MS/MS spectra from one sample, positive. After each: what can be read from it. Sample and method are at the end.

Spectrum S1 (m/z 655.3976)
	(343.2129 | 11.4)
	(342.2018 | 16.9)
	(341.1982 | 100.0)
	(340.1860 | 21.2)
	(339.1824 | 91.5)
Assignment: Best ion formula, uncertain: C40H56NaO6+. Retention time: 4.5 min.

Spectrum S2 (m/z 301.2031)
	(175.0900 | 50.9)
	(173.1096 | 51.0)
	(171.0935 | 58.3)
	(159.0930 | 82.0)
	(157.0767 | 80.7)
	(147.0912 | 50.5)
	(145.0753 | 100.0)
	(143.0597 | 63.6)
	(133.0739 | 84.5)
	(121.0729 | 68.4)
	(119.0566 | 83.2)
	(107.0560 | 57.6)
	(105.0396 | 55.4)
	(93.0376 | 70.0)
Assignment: Small ions: 147.0912 C9H11N2+. No confident formula. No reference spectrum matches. Retention time: 4.5 min.

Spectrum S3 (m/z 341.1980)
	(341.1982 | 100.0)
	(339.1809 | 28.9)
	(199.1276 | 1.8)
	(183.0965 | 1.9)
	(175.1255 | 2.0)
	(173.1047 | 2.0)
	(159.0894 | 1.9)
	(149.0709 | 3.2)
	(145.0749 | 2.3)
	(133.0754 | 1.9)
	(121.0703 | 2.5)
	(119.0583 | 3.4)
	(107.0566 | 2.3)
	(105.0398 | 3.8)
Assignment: Ranked ion formulas (unconfirmed): C19H25N4O2+, score 0.08. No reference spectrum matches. Retention time: 4.5 min.

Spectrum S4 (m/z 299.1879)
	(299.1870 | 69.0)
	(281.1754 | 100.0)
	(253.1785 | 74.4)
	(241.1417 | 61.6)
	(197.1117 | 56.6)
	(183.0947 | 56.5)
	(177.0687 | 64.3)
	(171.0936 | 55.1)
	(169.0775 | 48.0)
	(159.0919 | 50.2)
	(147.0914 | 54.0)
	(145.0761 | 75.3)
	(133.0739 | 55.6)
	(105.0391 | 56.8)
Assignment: Small ions: 159.0919 C10H11N2+, 147.0914 C9H11N2+, 145.0761 C9H9N2+. No confident formula. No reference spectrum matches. Retention time: 4.5 min.

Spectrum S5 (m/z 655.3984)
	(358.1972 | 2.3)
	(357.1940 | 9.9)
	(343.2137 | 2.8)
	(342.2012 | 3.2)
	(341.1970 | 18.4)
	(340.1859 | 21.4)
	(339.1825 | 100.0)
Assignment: Best ion formula, uncertain: C40H56NaO6+. Retention time: 4.5 min.

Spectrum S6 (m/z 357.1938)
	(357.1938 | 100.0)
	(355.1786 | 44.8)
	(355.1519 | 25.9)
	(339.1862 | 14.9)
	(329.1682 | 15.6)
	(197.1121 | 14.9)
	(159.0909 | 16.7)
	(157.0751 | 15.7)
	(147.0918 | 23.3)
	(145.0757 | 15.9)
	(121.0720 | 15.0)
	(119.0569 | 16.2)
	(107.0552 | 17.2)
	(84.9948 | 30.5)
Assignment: Small ions: 147.0918 C9H11N2+, 145.0757 C9H9N2+. No confident formula. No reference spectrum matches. Retention time: 4.5 min.

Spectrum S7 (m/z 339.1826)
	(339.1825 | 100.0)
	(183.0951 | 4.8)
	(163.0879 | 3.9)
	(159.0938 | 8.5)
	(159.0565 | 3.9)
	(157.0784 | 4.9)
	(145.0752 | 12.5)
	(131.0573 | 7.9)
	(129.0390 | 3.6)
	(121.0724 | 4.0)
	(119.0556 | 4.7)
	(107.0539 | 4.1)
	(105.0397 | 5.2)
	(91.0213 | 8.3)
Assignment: No confident formula. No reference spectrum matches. Retention time: 4.5 min.

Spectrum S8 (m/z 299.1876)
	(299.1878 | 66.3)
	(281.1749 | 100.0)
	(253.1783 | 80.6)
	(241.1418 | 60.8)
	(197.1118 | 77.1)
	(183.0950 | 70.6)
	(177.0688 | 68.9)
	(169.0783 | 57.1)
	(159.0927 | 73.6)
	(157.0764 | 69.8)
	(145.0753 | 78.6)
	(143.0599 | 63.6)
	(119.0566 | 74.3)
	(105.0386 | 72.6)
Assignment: Small ions: 157.0764 C10H9N2+, 143.0599 C9H7N2+. No confident formula. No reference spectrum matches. Retention time: 4.5 min.

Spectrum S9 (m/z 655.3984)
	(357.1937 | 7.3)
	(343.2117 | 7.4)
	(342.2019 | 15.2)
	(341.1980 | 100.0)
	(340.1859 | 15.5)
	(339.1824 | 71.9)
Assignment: Best ion formula, uncertain: C40H56NaO6+. Retention time: 4.5 min.

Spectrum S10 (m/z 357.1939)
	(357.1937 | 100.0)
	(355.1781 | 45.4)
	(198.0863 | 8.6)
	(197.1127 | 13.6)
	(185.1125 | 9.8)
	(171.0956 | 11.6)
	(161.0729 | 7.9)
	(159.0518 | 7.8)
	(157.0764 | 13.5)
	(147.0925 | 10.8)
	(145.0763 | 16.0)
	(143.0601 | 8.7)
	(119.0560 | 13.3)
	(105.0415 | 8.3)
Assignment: Small ions: 157.0764 C10H9N2+, 145.0763 C9H9N2+, 143.0601 C9H7N2+. No confident formula. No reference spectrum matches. Retention time: 4.5 min.

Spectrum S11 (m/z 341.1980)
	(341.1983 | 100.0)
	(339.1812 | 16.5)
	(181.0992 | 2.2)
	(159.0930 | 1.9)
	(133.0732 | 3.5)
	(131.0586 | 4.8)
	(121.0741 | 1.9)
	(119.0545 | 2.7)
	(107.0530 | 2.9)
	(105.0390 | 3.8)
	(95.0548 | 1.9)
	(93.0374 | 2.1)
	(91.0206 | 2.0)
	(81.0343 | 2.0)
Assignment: No confident formula. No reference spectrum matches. Retention time: 4.6 min.

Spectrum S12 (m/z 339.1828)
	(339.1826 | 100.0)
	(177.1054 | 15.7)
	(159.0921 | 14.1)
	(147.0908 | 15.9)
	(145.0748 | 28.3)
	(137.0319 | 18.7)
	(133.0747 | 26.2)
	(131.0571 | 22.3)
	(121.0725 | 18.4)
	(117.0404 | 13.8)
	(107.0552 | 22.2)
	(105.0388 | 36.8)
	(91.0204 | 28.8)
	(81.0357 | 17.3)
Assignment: Small ions: 159.0921 C10H11N2+. No confident formula. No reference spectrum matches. Retention time: 4.6 min.

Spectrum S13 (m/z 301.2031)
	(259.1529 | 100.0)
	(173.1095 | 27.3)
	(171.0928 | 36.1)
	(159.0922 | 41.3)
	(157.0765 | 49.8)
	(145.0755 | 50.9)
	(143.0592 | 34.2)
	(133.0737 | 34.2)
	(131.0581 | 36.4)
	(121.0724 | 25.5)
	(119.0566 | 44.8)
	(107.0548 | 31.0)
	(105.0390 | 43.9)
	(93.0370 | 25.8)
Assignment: Small ions: 159.0922 C10H11N2+, 157.0765 C10H9N2+, 145.0755 C9H9N2+. No confident formula. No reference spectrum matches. Retention time: 4.6 min.

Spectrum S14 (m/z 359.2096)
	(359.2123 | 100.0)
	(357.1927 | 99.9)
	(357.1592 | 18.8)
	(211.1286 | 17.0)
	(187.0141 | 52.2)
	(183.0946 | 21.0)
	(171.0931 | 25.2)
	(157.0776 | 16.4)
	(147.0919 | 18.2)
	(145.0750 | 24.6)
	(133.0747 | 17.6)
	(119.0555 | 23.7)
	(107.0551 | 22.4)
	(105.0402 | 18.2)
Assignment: Small ions: 147.0919 C9H11N2+. No confident formula. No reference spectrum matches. Retention time: 4.6 min.

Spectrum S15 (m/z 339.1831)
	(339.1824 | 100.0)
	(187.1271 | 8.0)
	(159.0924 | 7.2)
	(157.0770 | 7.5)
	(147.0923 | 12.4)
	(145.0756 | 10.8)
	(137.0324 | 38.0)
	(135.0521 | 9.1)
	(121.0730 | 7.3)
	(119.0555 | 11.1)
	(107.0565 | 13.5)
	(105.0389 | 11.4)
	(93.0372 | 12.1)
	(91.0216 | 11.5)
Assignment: Small ions: 145.0756 C9H9N2+. No confident formula. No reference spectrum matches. Retention time: 4.6 min.

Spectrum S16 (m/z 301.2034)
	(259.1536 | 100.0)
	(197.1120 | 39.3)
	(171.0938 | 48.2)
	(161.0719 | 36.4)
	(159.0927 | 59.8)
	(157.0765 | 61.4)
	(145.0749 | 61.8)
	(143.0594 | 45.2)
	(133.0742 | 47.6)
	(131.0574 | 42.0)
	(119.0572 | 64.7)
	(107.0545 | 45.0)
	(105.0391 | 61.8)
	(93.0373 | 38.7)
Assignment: Small ions: 157.0765 C10H9N2+. No confident formula. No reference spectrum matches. Retention time: 4.6 min.

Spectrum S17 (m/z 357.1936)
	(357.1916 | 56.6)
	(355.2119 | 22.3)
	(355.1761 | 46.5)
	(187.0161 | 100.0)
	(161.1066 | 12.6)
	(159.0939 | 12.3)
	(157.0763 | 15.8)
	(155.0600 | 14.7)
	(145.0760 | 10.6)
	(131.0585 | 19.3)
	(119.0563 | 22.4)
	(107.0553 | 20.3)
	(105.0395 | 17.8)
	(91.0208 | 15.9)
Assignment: Small ions: 157.0763 C10H9N2+, 145.0760 C9H9N2+. No confident formula. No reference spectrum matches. Retention time: 4.6 min.

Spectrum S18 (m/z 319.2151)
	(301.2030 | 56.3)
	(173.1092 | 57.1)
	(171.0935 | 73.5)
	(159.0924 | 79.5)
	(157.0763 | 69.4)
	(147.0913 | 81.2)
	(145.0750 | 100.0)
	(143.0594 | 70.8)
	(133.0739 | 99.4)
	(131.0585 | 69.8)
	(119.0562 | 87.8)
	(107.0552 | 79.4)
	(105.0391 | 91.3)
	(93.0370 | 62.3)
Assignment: Neutral losses: H2O to 301.2030. Small ions: 157.0763 C10H9N2+, 147.0913 C9H11N2+. No confident formula. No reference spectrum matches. Retention time: 4.6 min.

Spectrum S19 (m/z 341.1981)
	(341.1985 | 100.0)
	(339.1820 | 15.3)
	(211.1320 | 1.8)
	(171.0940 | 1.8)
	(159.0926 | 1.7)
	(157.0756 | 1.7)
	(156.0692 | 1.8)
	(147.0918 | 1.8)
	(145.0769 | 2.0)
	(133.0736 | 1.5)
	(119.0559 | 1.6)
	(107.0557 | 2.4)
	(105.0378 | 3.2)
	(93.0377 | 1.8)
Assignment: Small ions: 157.0756 C10H9N2+, 147.0918 C9H11N2+. Ranked ion formulas (unconfirmed): C19H25N4O2+, score 0.13. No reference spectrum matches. Retention time: 4.6 min.

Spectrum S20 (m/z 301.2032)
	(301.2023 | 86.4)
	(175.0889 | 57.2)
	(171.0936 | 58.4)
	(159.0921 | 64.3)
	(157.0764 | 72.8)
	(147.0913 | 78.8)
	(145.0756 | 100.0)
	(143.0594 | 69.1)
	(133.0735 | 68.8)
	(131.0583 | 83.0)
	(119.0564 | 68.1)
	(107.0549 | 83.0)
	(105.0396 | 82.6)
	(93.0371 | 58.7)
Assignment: Small ions: 159.0921 C10H11N2+, 157.0764 C10H9N2+, 147.0913 C9H11N2+, 145.0756 C9H9N2+. No confident formula. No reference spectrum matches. Retention time: 4.6 min.

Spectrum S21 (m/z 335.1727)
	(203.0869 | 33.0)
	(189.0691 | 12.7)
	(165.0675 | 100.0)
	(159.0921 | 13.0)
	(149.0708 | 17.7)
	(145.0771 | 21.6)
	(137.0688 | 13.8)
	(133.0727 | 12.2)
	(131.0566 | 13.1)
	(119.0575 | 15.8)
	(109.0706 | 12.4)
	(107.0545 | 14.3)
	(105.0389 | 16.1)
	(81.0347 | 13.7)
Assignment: Small ions: 159.0921 C10H11N2+. No confident formula. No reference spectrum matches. Retention time: 4.7 min.

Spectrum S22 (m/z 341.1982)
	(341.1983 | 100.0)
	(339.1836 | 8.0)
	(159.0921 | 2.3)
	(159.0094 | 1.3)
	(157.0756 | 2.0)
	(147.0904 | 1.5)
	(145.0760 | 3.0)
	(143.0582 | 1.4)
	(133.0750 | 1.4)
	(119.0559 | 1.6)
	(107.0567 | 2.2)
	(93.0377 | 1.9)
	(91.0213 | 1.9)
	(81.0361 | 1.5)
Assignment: Small ions: 159.0921 C10H11N2+, 157.0756 C10H9N2+, 145.0760 C9H9N2+. No confident formula. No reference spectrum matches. Retention time: 4.7 min.

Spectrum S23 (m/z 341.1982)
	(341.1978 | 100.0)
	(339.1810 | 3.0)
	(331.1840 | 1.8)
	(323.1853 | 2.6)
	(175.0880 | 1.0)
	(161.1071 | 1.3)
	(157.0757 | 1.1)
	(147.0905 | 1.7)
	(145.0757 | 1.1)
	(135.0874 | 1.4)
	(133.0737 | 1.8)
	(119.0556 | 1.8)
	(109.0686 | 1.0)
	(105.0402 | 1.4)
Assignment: Small ions: 161.1071 C10H13N2+, 157.0757 C10H9N2+, 145.0757 C9H9N2+. No confident formula. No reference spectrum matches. Retention time: 4.7 min.

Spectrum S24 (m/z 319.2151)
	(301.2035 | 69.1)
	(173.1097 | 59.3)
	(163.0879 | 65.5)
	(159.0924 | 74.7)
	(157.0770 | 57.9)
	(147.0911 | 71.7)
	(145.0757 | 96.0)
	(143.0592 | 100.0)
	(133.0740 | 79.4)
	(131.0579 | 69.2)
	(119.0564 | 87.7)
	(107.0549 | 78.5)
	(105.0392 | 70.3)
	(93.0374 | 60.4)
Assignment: Neutral losses: H2O to 301.2035. Small ions: 147.0911 C9H11N2+, 145.0757 C9H9N2+. No confident formula. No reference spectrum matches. Retention time: 4.7 min.

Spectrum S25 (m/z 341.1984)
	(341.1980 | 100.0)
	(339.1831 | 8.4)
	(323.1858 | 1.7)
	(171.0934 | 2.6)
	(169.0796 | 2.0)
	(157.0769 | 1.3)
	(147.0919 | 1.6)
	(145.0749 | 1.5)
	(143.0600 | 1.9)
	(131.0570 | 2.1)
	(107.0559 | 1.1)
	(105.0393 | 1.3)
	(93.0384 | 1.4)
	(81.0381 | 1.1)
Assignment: Small ions: 147.0919 C9H11N2+, 143.0600 C9H7N2+. No confident formula. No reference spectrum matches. Retention time: 4.7 min.

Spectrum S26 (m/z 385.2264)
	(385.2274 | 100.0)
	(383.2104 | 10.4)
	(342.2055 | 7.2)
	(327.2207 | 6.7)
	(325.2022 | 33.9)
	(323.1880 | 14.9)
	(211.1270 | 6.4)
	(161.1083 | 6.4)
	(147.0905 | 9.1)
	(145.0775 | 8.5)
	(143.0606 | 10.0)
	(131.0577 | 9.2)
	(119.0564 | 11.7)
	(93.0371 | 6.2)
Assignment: Small ions: 143.0606 C9H7N2+. No confident formula. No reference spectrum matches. Retention time: 4.7 min.

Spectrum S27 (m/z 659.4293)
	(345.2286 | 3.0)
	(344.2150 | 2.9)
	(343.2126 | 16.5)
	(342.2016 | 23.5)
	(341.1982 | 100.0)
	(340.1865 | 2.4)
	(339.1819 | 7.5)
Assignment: Best ion formula, uncertain: C40H60NaO6+. This ion alone may not settle the call. Retention time: 4.8 min.

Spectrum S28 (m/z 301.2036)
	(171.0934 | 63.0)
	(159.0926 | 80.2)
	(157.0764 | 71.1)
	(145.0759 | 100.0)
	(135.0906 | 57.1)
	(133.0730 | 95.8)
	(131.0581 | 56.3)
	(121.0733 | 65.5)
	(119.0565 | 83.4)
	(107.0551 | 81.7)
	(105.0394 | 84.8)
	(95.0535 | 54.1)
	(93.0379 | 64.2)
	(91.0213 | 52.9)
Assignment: Small ions: 157.0764 C10H9N2+, 145.0759 C9H9N2+. No confident formula. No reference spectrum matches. Retention time: 4.8 min.

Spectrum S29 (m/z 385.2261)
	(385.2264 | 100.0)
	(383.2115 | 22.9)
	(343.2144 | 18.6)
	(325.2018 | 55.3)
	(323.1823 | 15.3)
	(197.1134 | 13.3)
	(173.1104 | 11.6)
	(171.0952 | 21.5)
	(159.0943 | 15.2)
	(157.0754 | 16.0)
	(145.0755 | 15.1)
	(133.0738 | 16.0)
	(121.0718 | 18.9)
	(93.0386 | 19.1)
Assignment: Neutral losses: C2H2O to 343.2144. Small ions: 145.0755 C9H9N2+. No confident formula. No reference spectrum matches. Retention time: 4.8 min.

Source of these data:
Organism: Sarcophyton glaucum
MS platform: maXis
Study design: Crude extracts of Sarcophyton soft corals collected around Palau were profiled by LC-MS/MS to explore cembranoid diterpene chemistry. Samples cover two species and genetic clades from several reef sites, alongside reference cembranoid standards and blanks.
Method: C18 reverse phase, ESI positive, maXis
Extract: dichloromethane-methanol (1:1)
Material: soft coral crude extract
Latitude and longitude as deposited: 7.27 N, 134.53 E
Setting: Short Drop-Off
Strain: S. glaucum clade F
Project: Sarcophyton coral samples from Palau
Tags: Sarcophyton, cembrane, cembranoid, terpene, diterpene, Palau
